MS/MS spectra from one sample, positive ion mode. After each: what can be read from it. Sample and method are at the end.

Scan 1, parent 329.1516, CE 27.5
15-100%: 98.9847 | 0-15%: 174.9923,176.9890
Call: Candidate ion formulas, none certain: C16H26O5P+ (58% of fragment height). Top candidate: [M+H]+ of C16H25O5P.

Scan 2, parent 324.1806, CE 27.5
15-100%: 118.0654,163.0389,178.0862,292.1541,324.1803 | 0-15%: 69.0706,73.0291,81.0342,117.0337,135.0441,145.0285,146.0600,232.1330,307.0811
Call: Candidate ion formulas, none certain: C17H26NO5+ (72% of fragment height). Assuming C17H26NO5+: peaks explained: 292.1541 C16H22NO4+, 232.1330 C14H18NO2+, 178.0862 C10H12NO2+, 163.0389 C9H7O3+, 146.0600 C9H8NO+, 145.0285 C9H5O2+, 135.0441 C8H7O2+, 118.0654 C8H8N+, 117.0337 C8H5O+, 81.0342 C5H5O+, 73.0291 C3H5O2+, 69.0706 C5H9+. Mass differences fit CH4O to 292.1541.

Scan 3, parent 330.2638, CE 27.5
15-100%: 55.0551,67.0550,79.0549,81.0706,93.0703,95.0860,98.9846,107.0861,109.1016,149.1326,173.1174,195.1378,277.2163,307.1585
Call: Likely formula C18H32O4 ([M+NH4]+, ion C18H36NO4+). (p = 0.96).
Fragment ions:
- 55.0551 C4H7+
- 67.0550 C5H7+
- 79.0549 C6H7+
- 81.0706 C6H9+
- 93.0703 C7H9+
- 95.0860 C7H11+
- 107.0861 C8H11+
- 109.1016 C8H13+
- 149.1326 C11H17+
- 173.1174 C9H17O3+
- 277.2163 C18H29O2+

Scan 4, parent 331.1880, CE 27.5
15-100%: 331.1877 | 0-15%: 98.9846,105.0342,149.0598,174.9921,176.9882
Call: Tentative composition C18H28NaO4+. (p = 0.78).
Fragment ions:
- 105.0342 C7H5O+
- 149.0598 C9H9O2+
- 331.1877 precursor

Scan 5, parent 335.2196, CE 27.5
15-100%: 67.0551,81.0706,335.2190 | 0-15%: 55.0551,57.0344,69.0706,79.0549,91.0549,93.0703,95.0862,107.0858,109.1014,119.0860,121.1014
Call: Likely formula C18H32O4 ([M+Na]+, ion C18H32NaO4+). (p = 0.76).
Fragment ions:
- 55.0551 C4H7+
- 57.0344 C3H5O+
- 67.0551 C5H7+
- 69.0706 C5H9+
- 79.0549 C6H7+
- 81.0706 C6H9+
- 91.0549 C7H7+
- 93.0703 C7H9+
- 95.0862 C7H11+
- 107.0858 C8H11+
- 109.1014 C8H13+
- 119.0860 C9H11+
- 121.1014 C9H13+
- 335.2190 precursor

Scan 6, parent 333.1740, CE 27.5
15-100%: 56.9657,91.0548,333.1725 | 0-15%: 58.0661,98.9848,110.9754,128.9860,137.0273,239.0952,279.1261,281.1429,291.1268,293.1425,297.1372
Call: Reads as calcium adduct ion (CaC18H29O3+). (p = 0.51).

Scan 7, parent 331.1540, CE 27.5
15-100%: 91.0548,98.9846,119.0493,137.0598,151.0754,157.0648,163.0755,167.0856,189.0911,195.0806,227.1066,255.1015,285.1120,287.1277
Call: Likely formula C19H22O5 ([M+H]+, ion C19H23O5+). (p = 0.86).
Fragment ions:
- 91.0548 C7H7+
- 119.0493 C8H7O+
- 137.0598 C8H9O2+
- 151.0754 C9H11O2+
- 157.0648 C11H9O+
- 163.0755 C10H11O2+
- 167.0856 C13H11+
- 189.0911 C12H13O2+
- 195.0806 C14H11O+
- 227.1066 C15H15O2+
- 255.1015 C16H15O3+
- 285.1120 C17H17O4+
- 287.1277 C17H19O4+

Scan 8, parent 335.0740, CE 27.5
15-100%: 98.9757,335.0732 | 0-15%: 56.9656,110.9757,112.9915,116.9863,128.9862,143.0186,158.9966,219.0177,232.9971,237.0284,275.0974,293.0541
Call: Reads as calcium adduct ion (CaC7H21NO11+). (p = 0.52).

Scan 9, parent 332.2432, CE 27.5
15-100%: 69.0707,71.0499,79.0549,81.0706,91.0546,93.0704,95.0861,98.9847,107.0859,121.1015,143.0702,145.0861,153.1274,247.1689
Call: Likely formula C17H30O5 ([M+NH4]+, ion C17H34NO5+). (p = 0.99).
Fragment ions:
- 69.0707 C5H9+
- 71.0499 C4H7O+
- 79.0549 C6H7+
- 81.0706 C6H9+
- 91.0546 C7H7+
- 93.0704 C7H9+
- 95.0861 C7H11+
- 107.0859 C8H11+
- 121.1015 C9H13+
- 143.0702 C7H11O3+
- 145.0861 C7H13O3+
- 153.1274 C10H17O+
- 247.1689 C16H23O2+

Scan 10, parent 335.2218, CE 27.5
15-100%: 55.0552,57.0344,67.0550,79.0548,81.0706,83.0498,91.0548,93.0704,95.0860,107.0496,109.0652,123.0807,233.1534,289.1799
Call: Likely formula C20H30O4 ([M+H]+, ion C20H31O4+). (p = 0.84).
Fragment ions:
- 55.0552 C4H7+
- 57.0344 C3H5O+
- 67.0550 C5H7+
- 79.0548 C6H7+
- 81.0706 C6H9+
- 83.0498 C5H7O+
- 91.0548 C7H7+
- 93.0704 C7H9+
- 95.0860 C7H11+
- 107.0496 C7H7O+
- 109.0652 C7H9O+
- 123.0807 C8H11O+
- 233.1534 C15H21O2+
- 289.1799 C18H25O3+

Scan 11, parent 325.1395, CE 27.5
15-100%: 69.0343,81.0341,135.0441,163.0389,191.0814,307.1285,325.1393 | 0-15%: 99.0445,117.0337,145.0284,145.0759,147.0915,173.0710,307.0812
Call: [M+H]+ of C15H20N2O6, probably Quinoxalinedione + 2Methyl +, Cc1cc2[nH]c(=O)c(=O)n(CC(O)C(O)C(O)CO)c2cc1C. Likely class: Diazanaphthalenes. (p = 0.75).
Ranked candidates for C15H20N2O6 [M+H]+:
- Quinoxalinedione + 2Methyl +, Cc1cc2[nH]c(=O)c(=O)n(CC(O)C(O)C(O)CO)c2cc1C, p=75%
- not listed, p=25%
Fragment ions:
- 69.0343 C4H5O+
- 81.0341 C5H5O+
- 99.0445 C5H7O2+
- 117.0337 C8H5O+
- 135.0441 C8H7O2+
- 145.0284 C9H5O2+
- 145.0759 C9H9N2+
- 147.0915 C9H11N2+
- 163.0389 C9H7O3+
- 173.0710 C10H9N2O+
- 191.0814 C10H11N2O2+ (piece *n1c(=O)c(=O)[nH]c2cc(C)c(C)cc21)
- 307.1285 C15H19N2O5+
- 325.1393 precursor

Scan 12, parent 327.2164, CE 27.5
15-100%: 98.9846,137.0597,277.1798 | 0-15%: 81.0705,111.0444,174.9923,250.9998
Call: Tentative composition C18H31O5+. The call may need more than this one scan. Some main peaks are unassigned, so the spectrum may be mixed.

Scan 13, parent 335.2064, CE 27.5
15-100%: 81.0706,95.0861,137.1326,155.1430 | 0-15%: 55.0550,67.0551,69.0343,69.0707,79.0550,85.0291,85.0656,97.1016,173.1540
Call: Likely formula C16H30O7 ([M+H]+, ion C16H31O7+). (p = 0.80).
Fragment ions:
- 55.0550 C4H7+
- 67.0551 C5H7+
- 69.0343 C4H5O+
- 69.0707 C5H9+
- 79.0550 C6H7+
- 81.0706 C6H9+
- 85.0291 C4H5O2+
- 95.0861 C7H11+
- 97.1016 C7H13+
- 137.1326 C10H17+
- 155.1430 C10H19O+
- 173.1540 C10H21O2+

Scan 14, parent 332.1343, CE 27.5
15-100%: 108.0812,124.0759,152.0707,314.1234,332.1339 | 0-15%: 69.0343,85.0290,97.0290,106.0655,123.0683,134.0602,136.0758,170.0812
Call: [M+H]+ of C14H21NO8; a weak lead is Pyridoxine + O-Hex, Cc1ncc(COC2OC(CO)C(O)C(O)C2O)c(CO)c1O or something close to it. Likely class: Pyridines and derivatives. (p = 0.68).
Ranked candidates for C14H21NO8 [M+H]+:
- Pyridoxine + O-Hex, Cc1ncc(COC2OC(CO)C(O)C(O)C2O)c(CO)c1O, p=24%
- Cc1ncc(COCC2OC(O)C(O)C(O)C2O)c(CO)c1O, p=6%
- Cc1ncc(COC2(CO)OC(CO)C(O)C2O)c(CO)c1O, p=4%
- not listed, p=66%
Fragment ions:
- 69.0343 C4H5O+
- 85.0290 C4H5O2+
- 106.0655 C7H8N+
- 108.0812 C7H10N+
- 124.0759 C7H10NO+
- 134.0602 C8H8NO+
- 136.0758 C8H10NO+
- 152.0707 C8H10NO2+
- 170.0812 C8H12NO3+
- 314.1234 C14H20NO7+
- 332.1339 precursor

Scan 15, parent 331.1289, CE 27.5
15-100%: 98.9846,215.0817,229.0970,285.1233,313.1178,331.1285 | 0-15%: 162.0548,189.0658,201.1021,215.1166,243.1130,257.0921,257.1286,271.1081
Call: Tentative composition C17H19N2O5+. (p = 0.58).
Fragment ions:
- 162.0548 C9H8NO2+
- 189.0658 C10H9N2O2+
- 201.1021 C12H13N2O+
- 215.0817 C12H11N2O2+
- 229.0970 C13H13N2O2+
- 243.1130 C14H15N2O2+
- 257.0921 C14H13N2O3+
- 257.1286 C15H17N2O2+
- 271.1081 C15H15N2O3+
- 285.1233 C16H17N2O3+
- 331.1285 precursor

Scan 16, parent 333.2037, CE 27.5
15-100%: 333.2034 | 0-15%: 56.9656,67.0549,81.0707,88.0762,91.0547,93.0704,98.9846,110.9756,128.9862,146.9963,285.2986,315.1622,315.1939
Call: Tentative composition C18H30NaO4+.

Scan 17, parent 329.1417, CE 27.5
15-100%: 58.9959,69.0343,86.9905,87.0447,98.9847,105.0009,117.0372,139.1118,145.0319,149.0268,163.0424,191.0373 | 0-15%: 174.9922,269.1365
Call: Tentative composition C16H25O5S+. (p = 0.51).
Fragment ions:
- 58.9959 C2H3S+
- 69.0343 C4H5O+
- 86.9905 C3H3OS+
- 87.0447 C4H7O2+
- 105.0009 C3H5O2S+
- 117.0372 C5H9OS+
- 139.1118 C9H15O+
- 145.0319 C6H9O2S+
- 149.0268 C5H9O3S+
- 163.0424 C6H11O3S+
- 191.0373 C7H11O4S+

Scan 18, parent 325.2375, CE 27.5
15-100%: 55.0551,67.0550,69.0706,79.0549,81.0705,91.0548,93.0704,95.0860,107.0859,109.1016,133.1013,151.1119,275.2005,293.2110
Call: Tentatively the lipid FA 18:3;O2 methyl ester (C19H32O4, [M+H]+). (p = 0.61).
Fragment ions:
- 55.0551 C4H7+
- 67.0550 C5H7+
- 69.0706 C5H9+
- 79.0549 C6H7+
- 81.0705 C6H9+
- 91.0548 C7H7+
- 93.0704 C7H9+
- 95.0860 C7H11+
- 107.0859 C8H11+
- 109.1016 C8H13+
- 133.1013 C10H13+
- 151.1119 C10H15O+
- 275.2005 C18H27O2+
- 293.2110 C18H29O3+

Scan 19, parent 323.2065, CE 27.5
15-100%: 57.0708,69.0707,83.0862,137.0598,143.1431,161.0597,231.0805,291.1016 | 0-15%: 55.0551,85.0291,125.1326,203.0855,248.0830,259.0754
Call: Likely formula C15H30O7 ([M+H]+, ion C15H31O7+). (p = 0.70).
Fragment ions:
- 55.0551 C4H7+
- 57.0708 C4H9+
- 69.0707 C5H9+
- 83.0862 C6H11+
- 85.0291 C4H5O2+
- 125.1326 C9H17+
- 137.0598 C8H9O2+
- 143.1431 C9H19O+
- 161.0597 C10H9O2+

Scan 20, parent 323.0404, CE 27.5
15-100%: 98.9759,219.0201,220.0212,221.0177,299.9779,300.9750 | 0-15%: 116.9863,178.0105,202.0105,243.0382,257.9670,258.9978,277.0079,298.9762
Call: Reads as calcium adduct ion (CaC9H14N3O6Na+). (p = 0.56).

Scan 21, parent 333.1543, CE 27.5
15-100%: 67.0550,79.0550,81.0703,83.0497,91.0547,93.0705,107.0860,129.0548,153.0912,171.1015,333.1519 | 0-15%: 95.0494,95.0860,111.0809
Call: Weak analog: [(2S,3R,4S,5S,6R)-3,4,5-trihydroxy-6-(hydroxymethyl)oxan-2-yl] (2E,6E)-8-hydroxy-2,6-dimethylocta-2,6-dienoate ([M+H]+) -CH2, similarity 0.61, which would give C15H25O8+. Candidate ion formulas, none certain: C15H25O8+ (80% of fragment height). Top candidate: [M+H]+ of C15H24O8. Assuming C15H25O8+: fragments: 171.1015 C9H15O3+, 153.0912 C9H13O2+, 129.0548 C6H9O3+, 111.0809 C7H11O+, 107.0860 C8H11+, 95.0860 C7H11+, 95.0494 C6H7O+, 93.0705 C7H9+, 91.0547 C7H7+, 83.0497 C5H7O+, 81.0703 C6H9+, 79.0550 C6H7+, 67.0550 C5H7+. Mass differences fit C6H10O5 to 171.1015, C6H12O6 to 153.0912.

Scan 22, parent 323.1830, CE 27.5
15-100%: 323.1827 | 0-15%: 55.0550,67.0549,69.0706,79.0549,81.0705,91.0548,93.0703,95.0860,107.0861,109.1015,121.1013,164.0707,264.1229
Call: Fragments with one fitting formula: 121.1013 C9H13+, 109.1015 C8H13+, 107.0861 C8H11+, 95.0860 C7H11+, 93.0703 C7H9+, 91.0548 C7H7+, 81.0705 C6H9+.

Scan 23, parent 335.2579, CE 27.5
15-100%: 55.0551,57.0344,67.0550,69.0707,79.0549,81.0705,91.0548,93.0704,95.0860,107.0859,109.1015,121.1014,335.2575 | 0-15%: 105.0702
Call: Tentatively the lipid MG 18:3 (C21H36O4, [M+H-H2O]+). (p = 0.60).
Fragment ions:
- 55.0551 C4H7+
- 57.0344 C3H5O+
- 67.0550 C5H7+
- 69.0707 C5H9+
- 79.0549 C6H7+
- 81.0705 C6H9+
- 91.0548 C7H7+
- 93.0704 C7H9+
- 95.0860 C7H11+
- 105.0702 C8H9+
- 107.0859 C8H11+
- 109.1015 C8H13+
- 121.1014 C9H13+
- 335.2575 precursor

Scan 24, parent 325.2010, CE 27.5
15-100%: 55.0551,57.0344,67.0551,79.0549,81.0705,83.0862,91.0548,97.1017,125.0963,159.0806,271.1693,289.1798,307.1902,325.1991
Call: Mass differences fit H2O to 307.1902, 2 H2O to 289.1798, 3 H2O to 271.1693. Fragments with one fitting formula: 125.0963 C8H13O+, 97.1017 C7H13+, 91.0548 C7H7+.

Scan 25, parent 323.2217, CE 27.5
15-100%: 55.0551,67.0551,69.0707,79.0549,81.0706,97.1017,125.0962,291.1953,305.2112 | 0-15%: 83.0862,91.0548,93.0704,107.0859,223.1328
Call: Tentatively the lipid FA 18:4;O2 methyl ester (C19H30O4, [M+H]+). (p = 0.69).
Fragment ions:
- 55.0551 C4H7+
- 67.0551 C5H7+
- 69.0707 C5H9+
- 79.0549 C6H7+
- 81.0706 C6H9+
- 83.0862 C6H11+
- 91.0548 C7H7+
- 93.0704 C7H9+
- 97.1017 C7H13+
- 107.0859 C8H11+
- 125.0962 C8H13O+
- 223.1328 C13H19O3+
- 291.1953 C18H27O3+
- 305.2112 C19H29O3+

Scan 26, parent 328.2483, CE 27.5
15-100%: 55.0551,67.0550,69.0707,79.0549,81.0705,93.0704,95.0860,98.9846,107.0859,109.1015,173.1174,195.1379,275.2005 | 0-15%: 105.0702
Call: Likely formula C18H30O4 ([M+NH4]+, ion C18H34NO4+). (p = 0.95).
Fragment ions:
- 55.0551 C4H7+
- 67.0550 C5H7+
- 69.0707 C5H9+
- 79.0549 C6H7+
- 81.0705 C6H9+
- 93.0704 C7H9+
- 95.0860 C7H11+
- 105.0702 C8H9+
- 107.0859 C8H11+
- 109.1015 C8H13+
- 173.1174 C9H17O3+
- 195.1379 C12H19O2+
- 275.2005 C18H27O2+

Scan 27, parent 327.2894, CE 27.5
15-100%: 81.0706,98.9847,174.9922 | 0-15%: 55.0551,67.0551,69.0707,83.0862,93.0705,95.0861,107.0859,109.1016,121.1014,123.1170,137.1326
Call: Likely formula C20H38O3 ([M+H]+, ion C20H39O3+). Some main peaks are unassigned, so the spectrum may be mixed.

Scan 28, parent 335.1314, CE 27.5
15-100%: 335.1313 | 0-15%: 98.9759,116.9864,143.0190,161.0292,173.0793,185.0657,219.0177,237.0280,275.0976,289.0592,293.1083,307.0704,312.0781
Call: Mass differences fit C6H10O5 to 173.0793.

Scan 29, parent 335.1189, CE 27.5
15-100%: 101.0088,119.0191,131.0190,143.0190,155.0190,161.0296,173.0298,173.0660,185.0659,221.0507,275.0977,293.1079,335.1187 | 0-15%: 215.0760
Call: Mass differences fit C2H2O to 293.1079, C2H4O2 to 275.0977, C6H10O5 to 173.0660.
